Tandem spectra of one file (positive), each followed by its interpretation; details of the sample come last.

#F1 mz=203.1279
55.0548 22 C4H7+
67.0546 5 C5H7+
69.0703 12 C5H9+
79.0545 6 C6H7+
83.0858 100 C6H11+
93.0698 9 C7H9+
95.0857 6 C7H11+
97.1013 19 C7H13+
107.0856 5 C8H11+
111.0806 70 C7H11O+
121.0650 7 C8H9O+
125.0960 12 C8H13O+
129.0911 13 C7H13O2+
135.0806 5 C9H11O+
139.0755 50 C8H11O2+
157.0862 43 C8H13O3+
157.1219 15 C9H17O2+
175.0969 4 C8H15O4+
203.1278 40 precursor
Assignment: [M+H]+ of C10H18O4; best candidate, uncertain: 8-ethoxy-8-oxooctanoic acid, CCOC(=O)CCCCCCC(=O)O. Confidence 0.69. Elutes at 3.6 min.
Possible structures for C10H18O4 [M+H]+ (probability): 8-ethoxy-8-oxooctanoic acid, CCOC(=O)CCCCCCC(=O)O 69%; Sebacic acid, O=C(O)CCCCCCCCC(=O)O 4%; none of these 27%

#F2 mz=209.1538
55.0185 5 C3H3O+
91.0542 6 C7H7+
93.0337 8 C6H5O+
93.0700 8 C7H9+
95.0493 100 C6H7O+
99.0444 7 C5H7O2+
106.0414 16 C7H6O+•
121.0649 22 C8H9O+
123.0805 4 C8H11O+
125.0593 7 C7H9O2+
149.0599 32
151.1120 54 C10H15O+
153.0910 6 C9H13O2+
177.0549 13
181.0861 5
209.1544 4 precursor
Assignment: Likely formula C13H20O2 ([M+H]+, ion C13H21O2+). Confidence 0.79. Elutes at 4.1 min.

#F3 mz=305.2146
57.0705 8 C4H9+
69.0704 12 C5H9+
78.0687 13
78.0731 6
81.0702 15 C6H9+
83.0858 15 C6H11+
95.0854 9 C7H11+
97.1012 9 C7H13+
100.9929 7
109.1012 12 C8H13+
116.0334 5
121.1006 8 C9H13+
264.0424 7
287.2043 100 C16H31O2S+
Assignment: Tentative composition C16H33O3S+. Confidence 0.70. Elutes at 4.6 min.

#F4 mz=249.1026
105.0336 21 C7H5O+
179.0856 6 C14H11+
182.0966 31 C13H12N+
204.0810 9 C15H10N+
206.0966 5 C15H12N+
207.0806 16 C15H11O+
232.0760 85 C16H10NO+
249.1026 100 precursor
Assignment: [M+H]+ of C16H12N2O; best candidate, uncertain: 2-cyano-3,3-diphenylprop-2-enamide, N#CC(C(N)=O)=C(c1ccccc1)c1ccccc1. Confidence 0.52. Elutes at 3.9 min.
Possible structures for C16H12N2O [M+H]+ (probability): 2-cyano-3,3-diphenylprop-2-enamide, N#CC(C(N)=O)=C(c1ccccc1)c1ccccc1 52%; 5-imino-3,4-diphenylpyrrol-2-one, N=C1NC(=O)C(c2ccccc2)=C1c1ccccc1 3%; none of these 45%

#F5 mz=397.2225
51.9422 6
55.0548 17 C4H7+
67.0546 19 C5H7+
78.0620 11
79.0547 10 C6H7+
81.0699 18 C6H9+
83.0856 16 C6H11+
93.0703 9 C7H9+
97.1012 66 C7H13+
99.0442 9 C5H7O2+
107.0855 25 C8H11+
125.0963 97 C8H13O+
127.1122 9 C8H15O+
135.0807 12 C9H11O+
137.0511 8
137.8912 6
153.0911 16 C9H13O2+
155.1068 10 C9H15O2+
171.1023 35 C9H15O3+
189.1121 50 C9H17O4+
227.1281 100 C12H19O4+
245.1389 13 C12H21O5+
273.9180 8
312.2287 12
312.2632 19
350.4026 7
375.4394 9
397.2206 36 precursor
Assignment: Tentative composition C21H33O7+. This ion alone may not settle the call. Confidence 0.90. Elutes at 4.0 min.

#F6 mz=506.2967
97.1012 15 C7H13+
107.0855 6 C8H11+
109.1009 5 C8H13+
121.1012 13 C9H13+
125.0963 26 C8H13O+
135.1169 5 C10H15+
145.1013 5 C11H13+
153.0912 7 C9H13O2+
163.1119 8 C11H15O+
171.1015 10 C9H15O3+
181.1219 11 C11H17O2+
189.1126 19 C9H17O4+
191.1061 6 C12H15O2+
227.1281 100 C12H19O4+
245.1386 69 C12H21O5+
283.1549 8 C15H23O5+
301.1650 15 C15H25O6+
471.2593 16 C24H39O9+
487.3607 4
Assignment: Tentative composition C24H44NO10+. Confidence 0.88. Elutes at 4.0 min.

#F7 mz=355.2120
97.1011 4 C7H13+
107.0857 81 C8H11+
121.1012 12 C9H13+
125.0966 11 C8H13O+
149.0967 11 C10H13O+
167.1069 100 C10H15O2+
171.1016 5 C9H15O3+
189.1126 10 C9H17O4+
312.2474 5
312.2813 4
Assignment: Likely formula C19H30O6 ([M+H]+, ion C19H31O6+). Confidence 0.90. Elutes at 4.3 min.

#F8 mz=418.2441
78.0580 7
78.0619 13
95.0857 6 C7H11+
107.0857 23 C8H11+
138.1096 6
167.0699 16 C9H11O3+
167.1067 100 C10H15O2+
189.1112 12
190.1159 6
192.0728 9
213.1123 14 C11H17O4+
232.9998 7
312.2439 23
Assignment: Tentative composition C20H36NO8+. Confidence 0.71. Elutes at 4.0 min.

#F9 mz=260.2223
57.0706 10 C4H9+
98.0965 67 C6H12N+
116.1071 100 C6H14NO+
127.1126 4 C8H15O+
134.1180 6 C6H16NO2+
185.1539 35 C11H21O2+
260.2229 36 precursor
Assignment: [M+H]+ of C14H29NO3; best candidate, uncertain: N,N-bis(2-hydroxypropyl)octanamide, CCCCCCCC(=O)N(CC(C)O)CC(C)O. Likely class: Fatty Acyls. Confidence 0.61. Elutes at 3.6 min.
Possible structures for C14H29NO3 [M+H]+ (probability): N,N-bis(2-hydroxypropyl)octanamide, CCCCCCCC(=O)N(CC(C)O)CC(C)O 61%; none of these 39%

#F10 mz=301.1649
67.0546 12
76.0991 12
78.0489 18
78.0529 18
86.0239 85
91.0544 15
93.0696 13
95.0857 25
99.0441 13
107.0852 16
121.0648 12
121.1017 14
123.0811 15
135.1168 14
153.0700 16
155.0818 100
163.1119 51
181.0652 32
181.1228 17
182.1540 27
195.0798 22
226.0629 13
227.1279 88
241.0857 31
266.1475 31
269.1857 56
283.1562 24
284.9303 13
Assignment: Tentative composition C15H25O6+. A better scan would help confirm this. Elutes at 3.3 min.

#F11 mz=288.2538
71.0859 5 C5H11+
81.0699 4 C6H9+
98.0966 58 C6H12N+
116.1071 75 C6H14NO+
134.1177 100 C6H16NO2+
213.1852 10 C13H25O2+
270.2431 66 C16H32NO2+
288.2539 18 precursor
Assignment: [M+H]+ of C16H33NO3; best candidate, uncertain: N,N-bis(2-hydroxypropyl)decanamide, CCCCCCCCCC(=O)N(CC(C)O)CC(C)O. Confidence 0.55. Elutes at 4.5 min.
Possible structures for C16H33NO3 [M+H]+ (probability): N,N-bis(2-hydroxypropyl)decanamide, CCCCCCCCCC(=O)N(CC(C)O)CC(C)O 55%; none of these 45%

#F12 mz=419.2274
55.0548 16 C4H7+
67.0549 6 C5H7+
69.0701 5 C5H9+
73.0286 6 C3H5O2+
81.0698 5 C6H9+
83.0858 53 C6H11+
89.0598 5 C4H9O2+
91.8913 4
97.1014 30 C7H13+
107.0851 9 C8H11+
111.0805 33 C7H11O+
125.0963 57 C8H13O+
129.0906 5 C7H13O2+
135.0808 6 C9H11O+
139.0758 6 C8H11O2+
157.0863 15 C8H13O3+
171.1022 10 C9H15O3+
175.0969 45 C8H15O4+
189.1121 47 C9H17O4+
213.1123 77 C11H17O4+
227.1280 100 C12H19O4+
231.1226 28 C11H19O5+
245.1389 20 C12H21O5+
383.2057 19
401.2157 44
Assignment: Tentative composition C20H35O9+. Elutes at 3.8 min.

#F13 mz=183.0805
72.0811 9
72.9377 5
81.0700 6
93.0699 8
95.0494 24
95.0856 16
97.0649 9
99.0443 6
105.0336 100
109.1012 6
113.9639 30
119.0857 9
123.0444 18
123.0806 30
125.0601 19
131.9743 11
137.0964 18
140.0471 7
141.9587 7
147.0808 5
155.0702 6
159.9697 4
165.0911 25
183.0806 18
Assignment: Likely Benzophenone, O=C(c1ccccc1)c1ccccc1 (C13H10O, [M+H]+). Elutes at 4.7 min.

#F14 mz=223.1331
78.0615 11
78.0656 8
81.0701 9 C6H9+
83.0493 7 C5H7O+
84.8692 6
95.0493 12 C6H7O+
95.0856 10 C7H11+
99.0441 13 C5H7O2+
107.0862 11 C8H11+
119.8887 6
120.1128 6
123.0805 10 C8H11O+
137.0959 17 C9H13O+
149.0963 7 C10H13O+
151.8829 7
159.1163 8 C12H15+
163.1120 7 C11H15O+
165.0912 100 C10H13O2+
223.1328 25 precursor
Assignment: Likely formula C13H18O3 ([M+H]+, ion C13H19O3+). Confidence 0.86. Elutes at 4.0 min.
Possible structures for C13H18O3 [M+H]+ (probability): 2,5,7,8-tetramethyl-3,4-dihydrochromene-2,6-diol, Cc1c(C)c2c(c(C)c1O)CCC(C)(O)O2 10%; none of these 90%

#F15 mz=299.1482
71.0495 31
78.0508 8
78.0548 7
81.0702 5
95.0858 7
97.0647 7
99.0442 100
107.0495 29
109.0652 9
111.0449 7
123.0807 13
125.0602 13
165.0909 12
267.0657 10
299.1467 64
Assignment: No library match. Formula: undetermined. Small ions: 125.0602 C7H9O2+, 123.0807 C8H11O+, 109.0652 C7H9O+, 107.0495 C7H7O+, 99.0442 C5H7O2+, 97.0647 C6H9O+, 95.0858 C7H11+, 78.0548 C2H8NO2+, 71.0495 C4H7O+. Elutes at 3.4 min.

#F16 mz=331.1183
81.0703 7 C6H9+
83.0494 5 C5H7O+
97.1009 4 C7H13+
99.0443 6 C5H7O2+
107.0493 6 C7H7O+
119.0486 4 C8H7O+
125.0962 9 C8H13O+
135.0802 4 C9H11O+
137.0599 18 C8H9O2+
151.0394 17 C8H7O3+
151.0754 13 C9H11O2+
165.0698 8 C13H9+
167.0701 4 C9H11O3+
181.0649 6 C13H9O+
183.0806 8 C13H11O+
189.0921 5 C12H13O2+
189.1122 8
210.0675 6 C14H10O2+•
211.0761 9 C14H11O2+
212.0840 4 C14H12O2+•
225.0908 6 C15H13O2+
227.1067 4 C15H15O2+
238.0636 4 C15H10O3+•
253.0857 6 C16H13O3+
271.0973 7 C16H15O4+
313.9823 4
316.2438 4
331.1179 100 precursor
Assignment: Tentative composition C18H19O6+. Confidence 0.59. Elutes at 3.3 min.

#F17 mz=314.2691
60.0449 100 C2H6NO+
62.9722 5
67.0546 13 C5H7+
103.8573 5
107.0493 8 C7H7O+
109.1005 6 C8H13+
199.7957 7
278.2481 27 C18H32NO+
296.2294 7
Assignment: Likely formula C18H35NO3 ([M+H]+, ion C18H36NO3+). Confidence 0.74. Elutes at 4.1 min.
Possible structures for C18H35NO3 [M+H]+ (probability): Prosopinine, CCC(=O)CCCCCCCCCC1CCC(O)C(CO)N1 9%; 12-[5-hydroxy-6-(hydroxymethyl)piperidin-2-yl]dodecan-2-one, CC(=O)CCCCCCCCCCC1CCC(O)C(CO)N1 7%; 12-[5-hydroxy-6-(hydroxymethyl)piperidin-2-yl]dodecan-6-one, CCCCCC(=O)CCCCCCC1CCC(O)C(CO)N1 5%; none of these 79%

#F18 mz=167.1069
71.0495 9 C4H7O+
79.0546 15 C6H7+
81.0700 9 C6H9+
84.9600 100
85.0650 21 C5H9O+
91.0544 15 C7H7+
93.0702 19 C7H9+
95.0494 11 C6H7O+
95.0854 10 C7H11+
97.0652 12 C6H9O+
102.9704 14
105.0700 10 C8H9+
106.0415 13 C7H6O+•
107.0498 9 C7H7O+
107.0856 90 C8H11+
109.0650 36 C7H9O+
121.0653 11 C8H9O+
121.1013 33 C9H13+
122.0965 11
123.0442 21 C7H7O2+
124.0520 14 C7H8O2+•
124.1125 13
125.0961 14 C8H13O+
125.1071 13
131.0859 11 C10H11+
139.1229 11
149.0962 23 C10H13O+
167.1070 20 precursor
Assignment: The ion is C10H15O2+. Confidence 1.00. Elutes at 4.0 min.

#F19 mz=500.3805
51.0534 5
57.0342 6 C3H5O+
59.0497 100 C3H7O+
78.0595 14
78.0634 6
99.0444 7 C5H7O2+
117.0911 24 C6H13O2+
163.8266 6
175.1320 6
229.8612 6
271.9724 6
312.2319 18
312.2702 12
454.4059 6
474.8571 7
Assignment: [M+NH4]+ of C24H50O9; best candidate, uncertain: PPG (8), CC(O)COC(C)COC(C)COC(C)COC(C)COC(C)COC(C)COC(C)CO. A better scan would help confirm this. Confidence 0.66. Elutes at 3.9 min.
Possible structures for C24H50O9 [M+NH4]+ (probability): PPG (8), CC(O)COC(C)COC(C)COC(C)COC(C)COC(C)COC(C)COC(C)CO 66%; CC(O)COC(C)COC(C)COC(C)COCC(C)OCC(C)OCC(C)OCC(C)O 5%; none of these 29%

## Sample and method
Organism: Homo sapiens
Mass spectrometer: Q Exactive
Material: skin swab
Dataset: Pharm vs Control Skin study
